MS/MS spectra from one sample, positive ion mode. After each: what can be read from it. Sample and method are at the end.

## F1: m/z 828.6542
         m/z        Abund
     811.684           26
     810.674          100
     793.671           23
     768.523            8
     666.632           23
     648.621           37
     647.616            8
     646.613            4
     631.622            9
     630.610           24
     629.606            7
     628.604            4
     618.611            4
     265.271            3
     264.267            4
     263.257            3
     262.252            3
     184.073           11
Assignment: Best ion formula, uncertain: C47H91NO8P+. This scan alone may not settle the call. Retention 471 s.

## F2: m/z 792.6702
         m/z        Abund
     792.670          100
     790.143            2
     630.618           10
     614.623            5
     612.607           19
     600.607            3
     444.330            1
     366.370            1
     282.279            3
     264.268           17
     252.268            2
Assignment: Losses from the precursor: C6H10O5 to 630.618, C6H12O6 to 612.607. Assigned ions: 630.618 C42H80NO2+, 612.607 C42H78NO+, 264.268 C18H34N+. A weak lead: HexCer 42:2;O2, C48H91NO8, [M+H-H2O]+. (p = 0.60). Retention 475 s.

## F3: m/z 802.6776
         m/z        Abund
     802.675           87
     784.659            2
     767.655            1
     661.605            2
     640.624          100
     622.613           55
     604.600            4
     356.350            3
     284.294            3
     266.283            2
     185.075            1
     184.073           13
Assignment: Losses from the precursor: C6H10O5 to 640.624, C6H12O6 to 622.613. Assigned ions: 640.624 C40H82NO4+, 622.613 C40H80NO3+, 604.600 C40H78NO2+. Probably HexCer 40:0;O3, C46H91NO9, as [M+H]+. (p = 0.80). Retention 478 s.

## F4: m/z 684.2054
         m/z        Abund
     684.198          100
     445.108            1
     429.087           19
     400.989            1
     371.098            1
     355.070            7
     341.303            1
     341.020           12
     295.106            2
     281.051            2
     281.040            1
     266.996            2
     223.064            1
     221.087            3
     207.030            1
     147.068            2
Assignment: Likely siloxane background ion. (p = 0.95). Retention 484 s.

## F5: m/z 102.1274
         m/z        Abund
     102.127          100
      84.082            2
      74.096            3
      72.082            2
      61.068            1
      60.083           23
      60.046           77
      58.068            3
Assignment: Best ion formula, uncertain: C6H16N+. Retention 489 s.

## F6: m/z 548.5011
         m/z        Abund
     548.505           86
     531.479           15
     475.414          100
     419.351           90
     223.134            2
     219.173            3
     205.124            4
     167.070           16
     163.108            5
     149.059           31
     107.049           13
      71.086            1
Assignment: [M+NH4]+ of C35H62O3; probably Irganox 1076, CCCCCCCCCCCCCCCCCCOC(=O)CCc1cc(C(C)(C)C)c(O)c(C(C)(C)C)c1 or a near isomer. Likely class: Fatty Acyls. (p = 0.77). Retention 492 s.
Structure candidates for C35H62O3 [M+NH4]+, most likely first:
  77% Irganox 1076, CCCCCCCCCCCCCCCCCCOC(=O)CCc1cc(C(C)(C)C)c(O)c(C(C)(C)C)c1
  3% octadecyl 3-(2,3-ditert-butyl-4-hydroxyphenyl)propanoate, CCCCCCCCCCCCCCCCCCOC(=O)CCc1ccc(O)c(C(C)(C)C)c1C(C)(C)C
  20% none of these

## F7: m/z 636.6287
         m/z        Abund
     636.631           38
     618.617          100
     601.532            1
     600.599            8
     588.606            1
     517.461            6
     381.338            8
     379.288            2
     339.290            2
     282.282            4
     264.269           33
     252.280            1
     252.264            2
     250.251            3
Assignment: Losses from the precursor: H2O to 618.617. Fragment formulas: 618.617 C41H80NO2+, 381.338 C24H45O3+, 264.269 C18H34N+. A weak lead: Cer 41:1;O2, C41H81NO3, [M+H]+. (p = 0.55). Retention 492 s.

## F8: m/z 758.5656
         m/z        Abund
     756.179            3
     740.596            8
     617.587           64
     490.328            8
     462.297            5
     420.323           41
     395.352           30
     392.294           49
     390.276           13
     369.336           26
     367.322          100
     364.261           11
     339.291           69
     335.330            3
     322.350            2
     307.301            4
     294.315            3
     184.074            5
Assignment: Best ion formula, uncertain: C42H81NO8P+. This scan alone may not settle the call. (p = 0.50). Retention 495 s.

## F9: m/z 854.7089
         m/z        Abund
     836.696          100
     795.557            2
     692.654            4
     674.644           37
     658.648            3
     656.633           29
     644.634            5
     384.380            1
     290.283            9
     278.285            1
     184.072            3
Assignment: Losses from the precursor: H2O to 836.696, C6H12O6 to 674.644. Fragments: 836.696 C50H94NO8+, 692.654 C44H86NO4+, 674.644 C44H84NO3+, 656.633 C44H82NO2+, 644.634 C43H82NO2+, 290.283 C20H36N+. A weak lead: HexCer 44:2;O3, C50H95NO9, [M+H]+. (p = 0.51). Retention 499 s.

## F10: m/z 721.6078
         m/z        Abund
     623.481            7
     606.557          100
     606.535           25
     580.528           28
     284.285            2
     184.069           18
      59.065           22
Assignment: Best ion formula, uncertain: C43H81N2O6+. This ion alone may not settle the call. (p = 0.88). Retention 512 s.

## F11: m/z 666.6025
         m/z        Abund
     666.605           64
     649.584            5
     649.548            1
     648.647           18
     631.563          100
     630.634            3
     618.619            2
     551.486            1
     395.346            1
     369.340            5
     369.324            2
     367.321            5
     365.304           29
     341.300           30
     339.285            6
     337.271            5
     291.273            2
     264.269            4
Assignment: Losses from the precursor: H2O + NH3 to 631.563. Likely formula C41H76O5 ([M+NH4]+, ion C41H80NO5+). Likely class: Glycerolipids. This scan alone may not settle the call. (p = 0.92). Retention 515 s.

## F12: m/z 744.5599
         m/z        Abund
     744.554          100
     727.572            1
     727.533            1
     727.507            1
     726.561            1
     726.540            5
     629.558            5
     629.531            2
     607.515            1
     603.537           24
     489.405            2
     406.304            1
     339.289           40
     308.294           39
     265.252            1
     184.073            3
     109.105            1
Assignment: Losses from the precursor: C2H8NO4P to 603.537. Main product ions: 603.537 C39H71O4+, 339.289 C21H39O3+, 308.294 C20H38NO+. Best ion formula, uncertain: C41H79NO8P+. Likely class: Glycerophospholipids. (p = 0.79). Retention 517 s.

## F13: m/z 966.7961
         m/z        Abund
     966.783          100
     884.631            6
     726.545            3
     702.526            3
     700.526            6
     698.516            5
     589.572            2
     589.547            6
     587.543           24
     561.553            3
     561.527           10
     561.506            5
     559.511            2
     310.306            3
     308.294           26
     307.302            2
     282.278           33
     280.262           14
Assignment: Best ion formula, uncertain: C57H109NO8P+. This scan alone may not settle the call. (p = 0.72). Retention 519 s.

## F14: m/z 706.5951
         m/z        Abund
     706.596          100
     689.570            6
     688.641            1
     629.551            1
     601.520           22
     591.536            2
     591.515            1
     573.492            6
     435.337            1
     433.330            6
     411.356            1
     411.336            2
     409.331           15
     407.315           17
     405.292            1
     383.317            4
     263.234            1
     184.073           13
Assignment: Candidate ion formulas, none certain: C43H80NO6+ 0.39. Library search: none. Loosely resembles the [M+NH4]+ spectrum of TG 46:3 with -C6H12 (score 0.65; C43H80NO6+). Retention 521 s.

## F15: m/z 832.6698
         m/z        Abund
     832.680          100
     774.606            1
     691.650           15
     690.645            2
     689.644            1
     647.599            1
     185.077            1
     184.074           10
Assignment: Losses from the precursor: C2H8NO4P to 691.650. Best ion formula, uncertain: C47H93NO8P+. What was isolated is the M+2 isotope of that ion. (p = 0.74). Retention 530 s.

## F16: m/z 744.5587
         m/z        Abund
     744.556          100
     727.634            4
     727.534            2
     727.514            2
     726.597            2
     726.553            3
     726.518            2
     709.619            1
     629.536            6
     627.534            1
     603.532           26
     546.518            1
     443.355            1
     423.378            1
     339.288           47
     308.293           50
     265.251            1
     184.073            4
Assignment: Best ion formula, uncertain: C41H79NO8P+. Likely class: Glycerophospholipids. (p = 0.79). Retention 537 s.

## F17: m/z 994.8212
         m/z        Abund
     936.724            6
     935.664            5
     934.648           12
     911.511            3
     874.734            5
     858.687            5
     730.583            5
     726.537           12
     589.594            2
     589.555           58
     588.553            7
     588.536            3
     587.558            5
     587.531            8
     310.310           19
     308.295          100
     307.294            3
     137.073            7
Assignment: Fragments: 589.555 C39H73O3+, 588.553 C35H74NO5+, 310.310 C20H40NO+, 308.295 C20H38NO+. Likely formula C59H112NO8P ([M+H]+, ion C59H113NO8P+). (p = 0.83). Retention 539 s.
Structure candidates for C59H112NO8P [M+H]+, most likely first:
  30% CCCCCCCCC=CCCCCCCCCOCC(COP(=O)(O)OCCNC(=O)CCCCCCCC=CCCCCCCCC)OC(=O)CCCCCCCC=CCCCCCCCC
  70% none of these

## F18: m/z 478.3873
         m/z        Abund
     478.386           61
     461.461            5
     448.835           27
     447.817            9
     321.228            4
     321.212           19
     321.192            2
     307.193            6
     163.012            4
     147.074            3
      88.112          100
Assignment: Best ion formula, uncertain: C29H52NO4+. This scan alone may not settle the call. (p = 0.88). Retention 540 s.

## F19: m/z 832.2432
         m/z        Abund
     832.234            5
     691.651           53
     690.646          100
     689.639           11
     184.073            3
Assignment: Likely siloxane background ion. This scan alone may not settle the call. (p = 0.93). Retention 541 s.

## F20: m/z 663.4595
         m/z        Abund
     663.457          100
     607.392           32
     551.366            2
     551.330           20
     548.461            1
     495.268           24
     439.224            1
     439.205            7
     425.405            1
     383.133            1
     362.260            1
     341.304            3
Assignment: Fragment formulas: 607.392 C38H56O4P+, 551.366 C35H52O3P+, 551.330 C34H48O4P+, 495.268 C30H40O4P+, 439.205 C26H32O4P+. [M+H]+ of C42H63O4P; best candidate, uncertain: Tris(2,4-di-tert-butylphenyl)phosphate, CC(C)(C)c1ccc(OP(=O)(Oc2ccc(C(C)(C)C)cc2C(C)(C)C)Oc2ccc(C(C)(C)C)cc2C(C)(C)C)c(C(C)(C)C)c1. Likely class: Organic phosphoric acids and derivatives. (p = 0.68). Retention 555 s.
Structure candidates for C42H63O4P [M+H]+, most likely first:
  68% Tris(2,4-di-tert-butylphenyl)phosphate, CC(C)(C)c1ccc(OP(=O)(Oc2ccc(C(C)(C)C)cc2C(C)(C)C)Oc2ccc(C(C)(C)C)cc2C(C)(C)C)c(C(C)(C)C)c1
  4% tris(3,5-ditert-butylphenyl) phosphate, CC(C)(C)c1cc(OP(=O)(Oc2cc(C(C)(C)C)cc(C(C)(C)C)c2)Oc2cc(C(C)(C)C)cc(C(C)(C)C)c2)cc(C(C)(C)C)c1
  28% none of these

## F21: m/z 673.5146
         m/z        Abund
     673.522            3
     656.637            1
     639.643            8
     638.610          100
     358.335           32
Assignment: Likely inorganic or metal-containing ion. This scan alone may not settle the call. (p = 0.68). Retention 555 s.

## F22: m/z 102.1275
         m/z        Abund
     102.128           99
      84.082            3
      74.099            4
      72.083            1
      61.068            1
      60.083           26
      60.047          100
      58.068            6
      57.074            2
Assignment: Best ion formula, uncertain: C6H16N+. Retention 575 s.

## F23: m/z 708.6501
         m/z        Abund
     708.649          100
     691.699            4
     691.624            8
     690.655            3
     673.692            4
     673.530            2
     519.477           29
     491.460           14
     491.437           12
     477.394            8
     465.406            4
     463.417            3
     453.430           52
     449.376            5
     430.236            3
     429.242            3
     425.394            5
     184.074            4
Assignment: Losses from the precursor: NH3 to 691.624. Main product ions: 691.624 C44H83O5+, 519.477 C34H63O3+, 453.430 C29H57O3+. Best ion formula, uncertain: C44H86NO5+. (p = 0.76). Retention 576 s.

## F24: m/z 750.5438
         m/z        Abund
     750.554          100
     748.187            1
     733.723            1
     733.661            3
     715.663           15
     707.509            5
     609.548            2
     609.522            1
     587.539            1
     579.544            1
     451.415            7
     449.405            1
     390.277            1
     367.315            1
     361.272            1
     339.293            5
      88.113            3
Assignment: Best ion formula, uncertain: C41H78NNaO7P+. This ion alone may not settle the call. Retention 576 s.

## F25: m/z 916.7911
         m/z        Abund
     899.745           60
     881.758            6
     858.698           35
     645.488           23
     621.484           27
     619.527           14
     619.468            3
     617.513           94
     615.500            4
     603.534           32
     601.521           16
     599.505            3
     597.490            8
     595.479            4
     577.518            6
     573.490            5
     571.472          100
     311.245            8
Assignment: Likely formula C57H102O7 ([M+NH4]+, ion C57H106NO7+). This scan alone may not settle the call. (p = 0.88). Retention 579 s.

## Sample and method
Organism or sample type: Mus musculus
Sample metadata: time: 24 weeks of age; strain: C57BL/6; treatment: high-fat diet plus streptozotocin, diet reversed to control; material: sciatic nerve
Project: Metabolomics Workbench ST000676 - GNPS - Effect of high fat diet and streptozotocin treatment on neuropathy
